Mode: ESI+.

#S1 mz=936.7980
strong (>30%): 854.726 936.794
medium (5-30%): 589.515 919.773
weak (<5%): 577.515 591.531 603.544 615.534 625.523 632.622 637.511 639.532 649.514 649.538 651.536 853.718 853.759 918.867
Assignment: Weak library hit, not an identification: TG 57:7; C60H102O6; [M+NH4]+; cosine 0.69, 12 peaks. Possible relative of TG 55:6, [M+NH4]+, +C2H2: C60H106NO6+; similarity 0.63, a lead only. Losses from the precursor: NH3 to 919.773. It comes off at 624 s.

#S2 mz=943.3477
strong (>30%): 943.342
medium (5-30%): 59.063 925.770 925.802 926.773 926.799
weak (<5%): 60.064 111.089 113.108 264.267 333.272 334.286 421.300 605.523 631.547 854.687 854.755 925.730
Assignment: Low-mass fragments fit 113.108 C6H13N2+. It comes off at 624 s.

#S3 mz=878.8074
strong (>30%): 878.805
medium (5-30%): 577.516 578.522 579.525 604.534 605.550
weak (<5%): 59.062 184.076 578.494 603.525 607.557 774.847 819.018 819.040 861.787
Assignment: Ion formula probably C55H106NO6+. What was isolated is the M+2 isotope of that ion. Estimated probability 0.63. It comes off at 814 s.

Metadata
Organism or sample type: Homo sapiens
Material: fasted plasma
Clinical group: bipolar disorder (type I)
Method: positive mode QTOF
Dataset: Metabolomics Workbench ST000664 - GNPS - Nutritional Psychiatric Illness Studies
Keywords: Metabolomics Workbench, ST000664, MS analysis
